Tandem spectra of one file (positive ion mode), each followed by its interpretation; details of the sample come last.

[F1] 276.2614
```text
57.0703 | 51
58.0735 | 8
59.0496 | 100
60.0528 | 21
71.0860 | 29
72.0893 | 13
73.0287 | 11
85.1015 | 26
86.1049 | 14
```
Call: Ion C16H35O3+, likely [M+H]+ of C16H34O3; structure open. The selected precursor is its M+1 isotope peak. Retention 255 s. Energy setting: 35.

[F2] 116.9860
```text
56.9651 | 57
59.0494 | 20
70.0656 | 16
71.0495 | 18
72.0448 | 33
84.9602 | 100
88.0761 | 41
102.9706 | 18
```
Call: Likely inorganic or metal-containing ion. This scan alone may not settle the call. Retention 255 s. Energy setting: 35.

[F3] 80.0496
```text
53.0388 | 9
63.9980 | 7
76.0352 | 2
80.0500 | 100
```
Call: Ion formula C5H6N+; adduct and structure open. Retention 255 s. Energy setting: 35.

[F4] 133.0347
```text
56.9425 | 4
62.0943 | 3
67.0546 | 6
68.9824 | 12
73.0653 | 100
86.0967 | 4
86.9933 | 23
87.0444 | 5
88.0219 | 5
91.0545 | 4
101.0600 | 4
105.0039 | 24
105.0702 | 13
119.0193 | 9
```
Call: Likely magnesium adduct ion: MgC3H9O4+. The spectrum may be mixed. Retention 256 s. Energy setting: 35.

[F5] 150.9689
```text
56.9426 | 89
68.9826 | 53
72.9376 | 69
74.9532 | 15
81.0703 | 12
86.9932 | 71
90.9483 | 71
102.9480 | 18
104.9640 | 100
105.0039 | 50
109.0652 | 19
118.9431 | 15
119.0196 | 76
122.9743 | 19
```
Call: Likely iron adduct ion: FeC2H7O4+. Retention 255 s. Energy setting: 35.

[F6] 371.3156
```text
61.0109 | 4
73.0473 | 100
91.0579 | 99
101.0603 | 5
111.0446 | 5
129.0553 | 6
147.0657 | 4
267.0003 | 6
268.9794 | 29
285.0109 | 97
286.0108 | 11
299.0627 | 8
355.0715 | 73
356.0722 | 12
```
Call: Ion formula C22H43O4+; adduct and structure open. Much of the strong signal is not assigned to this ion. The spectrum may be mixed. Retention 256 s. Energy setting: 35.

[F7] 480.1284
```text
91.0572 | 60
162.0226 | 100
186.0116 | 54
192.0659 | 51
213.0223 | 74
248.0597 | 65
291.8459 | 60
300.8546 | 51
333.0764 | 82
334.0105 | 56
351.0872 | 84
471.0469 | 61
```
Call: Ion C17H26N3O11S+, likely [M+H]+ of C17H25N3O11S; structure open. Class: Carboxylic acids and derivatives. This scan alone may not settle the call. Retention 255 s. Energy setting: 35.
Fragment ions: 91.0572 C4H11S+; 162.0226 C5H8NO3S+; 192.0659 C10H10NO3+; 213.0223 C9H9O4S+; 248.0597 C9H14NO5S+; 333.0764 C12H17N2O7S+ loss of C5H9NO4; 351.0872 C12H19N2O8S+ loss of C5H7NO3

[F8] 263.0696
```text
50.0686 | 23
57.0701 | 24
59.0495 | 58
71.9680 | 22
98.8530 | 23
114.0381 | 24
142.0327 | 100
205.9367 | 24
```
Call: Ion formula C9H15N2O5S+; adduct and structure open. Class: Carboxylic acids and derivatives. This scan alone may not settle the call. Retention 255 s. Energy setting: 35.
Possible structures for C9H16N2O6S [M+H-H2O]+ (probability): 0.14 O=C(O)CCC(O)NC(CS)C(=O)NCC(=O)O (in silico); 0.86 none of these
Fragment ions: 57.0701 C4H9+; 59.0495 C3H7O+; 114.0381 C5H8NS+ loss of C4H7NO5; 142.0327 C6H8NOS+ loss of C3H7NO4

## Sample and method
Source: Vibrio cholerae
Acquired on: Thermo Fusion Orbitrap
Study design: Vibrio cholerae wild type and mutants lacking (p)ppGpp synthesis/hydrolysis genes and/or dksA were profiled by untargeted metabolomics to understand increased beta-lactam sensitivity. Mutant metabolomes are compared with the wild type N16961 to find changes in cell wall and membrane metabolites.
Genotype: wild type
Method: rp pos
Strain: N16961 background
Material: bacterial cells
Sample metadata: sample source: Bacterial origin
Title: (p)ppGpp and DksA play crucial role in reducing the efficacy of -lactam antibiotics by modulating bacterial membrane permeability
